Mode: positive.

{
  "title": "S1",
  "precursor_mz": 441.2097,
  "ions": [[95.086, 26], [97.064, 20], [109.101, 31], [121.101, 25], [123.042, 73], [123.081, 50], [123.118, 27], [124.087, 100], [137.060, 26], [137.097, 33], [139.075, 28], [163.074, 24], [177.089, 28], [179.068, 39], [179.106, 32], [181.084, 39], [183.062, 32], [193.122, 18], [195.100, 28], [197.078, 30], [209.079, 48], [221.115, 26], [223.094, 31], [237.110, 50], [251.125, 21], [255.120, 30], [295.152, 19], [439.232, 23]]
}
Neutral losses: C6H10O4 to 295.152. By mass alone: 123.118 C9H15+, 95.086 C7H11+. RT 650 s.

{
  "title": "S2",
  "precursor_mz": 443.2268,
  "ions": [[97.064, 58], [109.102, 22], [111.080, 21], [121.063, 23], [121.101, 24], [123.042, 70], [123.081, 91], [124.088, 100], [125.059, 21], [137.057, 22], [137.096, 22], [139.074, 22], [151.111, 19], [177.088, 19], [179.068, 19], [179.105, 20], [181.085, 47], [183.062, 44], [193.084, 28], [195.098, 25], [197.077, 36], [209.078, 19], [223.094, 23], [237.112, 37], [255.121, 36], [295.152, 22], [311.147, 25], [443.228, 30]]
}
Tentative composition C22H35O9+. The call may need more than this one scan. RT 660 s.
Annotated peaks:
443.228 = C22H35O9+ (precursor)
311.147 = C16H23O6+
295.152 = C16H23O5+
255.121 = C13H19O5+
237.112 = C13H17O4+
181.085 = C10H13O3+
151.111 = C10H15O+
139.074 = C8H11O2+
137.096 = C9H13O+
125.059 = C7H9O2+
123.081 = C8H11O+
121.101 = C9H13+
121.063 = C8H9O+
111.080 = C7H11O+
109.102 = C8H13+
97.064 = C6H9O+

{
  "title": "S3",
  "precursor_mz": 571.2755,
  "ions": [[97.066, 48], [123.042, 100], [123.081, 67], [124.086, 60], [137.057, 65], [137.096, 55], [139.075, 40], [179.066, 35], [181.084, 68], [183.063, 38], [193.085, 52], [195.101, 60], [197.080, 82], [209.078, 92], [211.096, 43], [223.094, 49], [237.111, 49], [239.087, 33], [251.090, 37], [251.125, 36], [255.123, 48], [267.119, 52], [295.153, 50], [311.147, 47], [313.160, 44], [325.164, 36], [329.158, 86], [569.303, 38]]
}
Not annotated. RT 655 s.

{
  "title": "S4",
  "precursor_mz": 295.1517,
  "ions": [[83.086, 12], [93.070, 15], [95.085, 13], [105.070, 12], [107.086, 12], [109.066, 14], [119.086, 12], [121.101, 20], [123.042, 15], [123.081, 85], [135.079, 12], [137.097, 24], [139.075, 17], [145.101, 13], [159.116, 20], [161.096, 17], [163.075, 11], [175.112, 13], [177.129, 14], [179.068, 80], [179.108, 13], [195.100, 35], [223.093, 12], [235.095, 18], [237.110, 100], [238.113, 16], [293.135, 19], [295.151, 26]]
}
Tentative composition C14H24NaO5+. This scan alone may not settle the call. RT 638 s.
Annotated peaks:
295.151 = C14H24NaO5+ (precursor)
235.095 = C11H16NaO4+
223.093 = C10H16NaO4+
179.108 = C11H15O2+
179.068 = C8H12NaO3+
177.129 = C12H17O+
175.112 = C12H15O+
161.096 = C11H13O+
145.101 = C11H13+
139.075 = C8H11O2+
137.097 = C9H13O+
123.081 = C8H11O+
121.101 = C9H13+
119.086 = C9H11+
109.066 = C7H9O+
107.086 = C8H11+
105.070 = C8H9+
93.070 = C7H9+
83.086 = C6H11+

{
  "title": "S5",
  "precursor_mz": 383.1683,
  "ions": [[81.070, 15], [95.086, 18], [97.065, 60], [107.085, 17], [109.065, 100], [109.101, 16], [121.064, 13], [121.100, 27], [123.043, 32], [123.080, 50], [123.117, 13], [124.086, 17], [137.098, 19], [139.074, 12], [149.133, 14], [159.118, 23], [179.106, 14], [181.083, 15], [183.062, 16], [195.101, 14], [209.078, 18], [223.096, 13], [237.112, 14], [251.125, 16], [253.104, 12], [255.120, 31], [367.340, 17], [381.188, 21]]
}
Neutral losses: C5H8O4 to 251.125, C6H10O4 to 237.112. By mass alone: 149.133 C11H17+, 137.098 C9H13O+, 95.086 C7H11+, 81.070 C6H9+. Ranked ion formulas (unconfirmed): C17H28NaO8+ (91% of fragment height). RT 636 s.

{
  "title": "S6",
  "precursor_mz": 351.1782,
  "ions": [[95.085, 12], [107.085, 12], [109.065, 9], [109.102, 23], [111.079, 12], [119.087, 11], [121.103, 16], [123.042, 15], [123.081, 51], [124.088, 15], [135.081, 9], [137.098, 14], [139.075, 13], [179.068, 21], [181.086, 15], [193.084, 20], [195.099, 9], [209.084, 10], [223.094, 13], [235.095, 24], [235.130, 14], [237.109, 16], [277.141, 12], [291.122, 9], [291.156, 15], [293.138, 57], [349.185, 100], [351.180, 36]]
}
Tentative composition C17H28NaO6+. This scan alone may not settle the call. RT 651 s.
Annotated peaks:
351.180 = C17H28NaO6+ (precursor)
291.156 = C15H24NaO4+
291.122 = C14H20NaO5+
237.109 = C11H18NaO4+
235.130 = C12H20NaO3+
235.095 = C11H16NaO4+
195.099 = C9H16NaO3+
193.084 = C9H14NaO3+
181.086 = C10H13O3+
179.068 = C8H12NaO3+
139.075 = C8H11O2+
135.081 = C9H11O+
123.081 = C8H11O+
123.042 = C5H8NaO2+
121.103 = C9H13+
119.087 = C9H11+
109.102 = C8H13+
109.065 = C7H9O+
107.085 = C8H11+

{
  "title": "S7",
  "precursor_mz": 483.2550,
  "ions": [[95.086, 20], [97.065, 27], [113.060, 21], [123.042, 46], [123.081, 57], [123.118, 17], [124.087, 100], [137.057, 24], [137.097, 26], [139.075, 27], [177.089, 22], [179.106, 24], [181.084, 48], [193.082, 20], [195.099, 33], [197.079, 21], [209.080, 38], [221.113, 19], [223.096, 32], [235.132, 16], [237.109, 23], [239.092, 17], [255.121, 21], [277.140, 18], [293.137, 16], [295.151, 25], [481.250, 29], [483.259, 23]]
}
By mass alone: 123.118 C9H15+, 95.086 C7H11+. Ranked ion formulas (unconfirmed): C20H39N2O11+ (89% of fragment height); C23H40NaO9+ (95% of fragment height). RT 647 s.

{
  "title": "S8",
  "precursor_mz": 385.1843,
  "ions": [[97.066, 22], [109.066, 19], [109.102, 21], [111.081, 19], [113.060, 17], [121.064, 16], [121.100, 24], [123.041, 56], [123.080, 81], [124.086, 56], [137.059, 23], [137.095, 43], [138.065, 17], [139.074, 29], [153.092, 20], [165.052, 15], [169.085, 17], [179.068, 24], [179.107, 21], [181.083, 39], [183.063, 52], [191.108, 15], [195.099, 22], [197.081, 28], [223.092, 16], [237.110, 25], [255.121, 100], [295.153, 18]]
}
By mass alone: 109.102 C8H13+, 109.066 C7H9O+. Ranked ion formulas (unconfirmed): C17H30NaO8+ (100% of fragment height). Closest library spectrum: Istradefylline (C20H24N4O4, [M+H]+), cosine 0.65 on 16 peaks; too weak to name it. RT 659 s.

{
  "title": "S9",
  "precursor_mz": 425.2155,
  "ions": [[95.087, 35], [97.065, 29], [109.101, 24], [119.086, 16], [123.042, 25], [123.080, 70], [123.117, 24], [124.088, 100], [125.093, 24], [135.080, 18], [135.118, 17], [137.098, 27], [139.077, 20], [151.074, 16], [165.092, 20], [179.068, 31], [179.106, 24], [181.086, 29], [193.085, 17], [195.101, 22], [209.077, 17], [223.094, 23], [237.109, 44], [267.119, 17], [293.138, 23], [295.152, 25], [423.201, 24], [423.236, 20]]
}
Tentative composition C20H34NaO8+. The call may need more than this one scan. RT 662 s.
Annotated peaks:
293.138 = C14H22NaO5+
267.119 = C12H20NaO5+
237.109 = C11H18NaO4+
209.077 = C9H14NaO4+
181.086 = C10H13O3+
179.068 = C8H12NaO3+
165.092 = C10H13O2+
139.077 = C8H11O2+
137.098 = C9H13O+
135.118 = C10H15+
135.080 = C9H11O+
123.117 = C9H15+
123.080 = C8H11O+
123.042 = C5H8NaO2+
119.086 = C9H11+
109.101 = C8H13+
97.065 = C6H9O+
95.087 = C7H11+

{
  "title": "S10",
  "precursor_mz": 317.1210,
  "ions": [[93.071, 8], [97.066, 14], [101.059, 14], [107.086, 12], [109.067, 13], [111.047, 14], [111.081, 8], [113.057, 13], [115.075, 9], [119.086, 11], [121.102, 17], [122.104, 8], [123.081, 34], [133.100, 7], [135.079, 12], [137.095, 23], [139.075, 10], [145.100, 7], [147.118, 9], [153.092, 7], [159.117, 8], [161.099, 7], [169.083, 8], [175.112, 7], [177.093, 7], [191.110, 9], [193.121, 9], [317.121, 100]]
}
By mass alone: 121.102 C9H13+, 119.086 C9H11+, 107.086 C8H11+, 97.066 C6H9O+, 93.071 C7H9+. RT 661 s.

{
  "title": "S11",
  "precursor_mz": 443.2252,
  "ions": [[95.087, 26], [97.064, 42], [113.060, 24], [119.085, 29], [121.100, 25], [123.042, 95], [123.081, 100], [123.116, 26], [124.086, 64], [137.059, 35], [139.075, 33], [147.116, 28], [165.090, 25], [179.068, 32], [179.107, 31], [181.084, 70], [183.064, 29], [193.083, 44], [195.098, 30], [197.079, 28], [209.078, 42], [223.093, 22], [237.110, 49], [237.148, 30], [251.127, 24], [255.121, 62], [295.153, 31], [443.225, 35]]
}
Tentative composition C20H36NaO9+. This scan alone may not settle the call. RT 637 s.
Annotated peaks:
443.225 = C20H36NaO9+ (precursor)
295.153 = C14H24NaO5+
251.127 = C12H20NaO4+
237.110 = C11H18NaO4+
223.093 = C10H16NaO4+
209.078 = C9H14NaO4+
195.098 = C9H16NaO3+
193.083 = C9H14NaO3+
179.107 = C11H15O2+
179.068 = C8H12NaO3+
139.075 = C8H11O2+
123.081 = C8H11O+
123.042 = C5H8NaO2+
119.085 = C9H11+
113.060 = C6H9O2+
97.064 = C6H9O+
95.087 = C7H11+

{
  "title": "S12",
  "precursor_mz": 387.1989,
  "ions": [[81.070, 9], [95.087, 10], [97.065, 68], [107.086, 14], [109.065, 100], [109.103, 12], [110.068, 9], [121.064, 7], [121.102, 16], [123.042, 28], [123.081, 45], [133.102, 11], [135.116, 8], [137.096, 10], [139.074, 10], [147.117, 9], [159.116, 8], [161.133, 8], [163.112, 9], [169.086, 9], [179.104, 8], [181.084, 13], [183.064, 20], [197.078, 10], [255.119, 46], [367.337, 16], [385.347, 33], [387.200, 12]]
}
By mass alone: 133.102 C10H13+, 121.102 C9H13+, 109.103 C8H13+, 95.087 C7H11+, 81.070 C6H9+. RT 637 s.

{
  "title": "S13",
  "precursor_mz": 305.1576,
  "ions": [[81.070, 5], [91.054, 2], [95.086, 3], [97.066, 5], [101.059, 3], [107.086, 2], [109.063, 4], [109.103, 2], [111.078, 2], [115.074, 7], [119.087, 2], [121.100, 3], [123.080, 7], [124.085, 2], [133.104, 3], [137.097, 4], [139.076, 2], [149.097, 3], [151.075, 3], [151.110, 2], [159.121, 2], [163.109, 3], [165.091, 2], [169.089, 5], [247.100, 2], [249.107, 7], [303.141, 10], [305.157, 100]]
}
By mass alone: 95.086 C7H11+. Ranked ion formulas (unconfirmed): C18H25O2S+ (80% of fragment height); C12H26NaO7+ (82% of fragment height). RT 641 s.

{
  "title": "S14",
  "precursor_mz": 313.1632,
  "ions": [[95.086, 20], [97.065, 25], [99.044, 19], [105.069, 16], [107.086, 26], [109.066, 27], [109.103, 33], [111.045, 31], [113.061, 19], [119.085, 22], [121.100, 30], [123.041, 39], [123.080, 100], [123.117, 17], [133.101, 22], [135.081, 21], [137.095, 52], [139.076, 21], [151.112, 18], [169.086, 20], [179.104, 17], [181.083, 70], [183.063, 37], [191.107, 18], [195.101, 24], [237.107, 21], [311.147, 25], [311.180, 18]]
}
Tentative composition C14H26NaO6+. Another ion of the same compound would help confirm this. RT 649 s.
Annotated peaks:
191.107 = C12H15O2+
183.063 = C7H12NaO4+
181.083 = C8H14NaO3+
179.104 = C9H16NaO2+
169.086 = C9H13O3+
151.112 = C10H15O+
139.076 = C8H11O2+
135.081 = C9H11O+
123.117 = C9H15+
123.080 = C8H11O+
123.041 = C5H8NaO2+
119.085 = C9H11+
113.061 = C6H9O2+
111.045 = C6H7O2+
109.103 = C8H13+
109.066 = C7H9O+
107.086 = C8H11+
99.044 = C5H7O2+
97.065 = C6H9O+
95.086 = C7H11+

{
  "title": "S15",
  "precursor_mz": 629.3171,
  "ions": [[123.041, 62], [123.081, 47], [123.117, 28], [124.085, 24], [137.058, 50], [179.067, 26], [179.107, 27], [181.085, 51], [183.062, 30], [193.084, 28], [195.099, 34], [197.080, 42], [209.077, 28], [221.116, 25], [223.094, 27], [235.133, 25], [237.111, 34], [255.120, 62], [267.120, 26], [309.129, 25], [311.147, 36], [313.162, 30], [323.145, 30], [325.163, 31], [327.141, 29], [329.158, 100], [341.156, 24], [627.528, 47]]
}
No annotation. RT 646 s.

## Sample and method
Source: Homo sapiens
Acquired on: maXis
Study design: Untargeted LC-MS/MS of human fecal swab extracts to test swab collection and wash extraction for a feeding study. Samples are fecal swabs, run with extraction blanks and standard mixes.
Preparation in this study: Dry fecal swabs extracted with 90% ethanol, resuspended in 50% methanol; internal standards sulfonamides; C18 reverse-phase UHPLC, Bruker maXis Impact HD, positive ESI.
Material: feces (swab extract)
Method: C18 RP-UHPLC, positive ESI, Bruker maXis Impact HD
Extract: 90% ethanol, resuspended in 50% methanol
Title: feeding study
Repository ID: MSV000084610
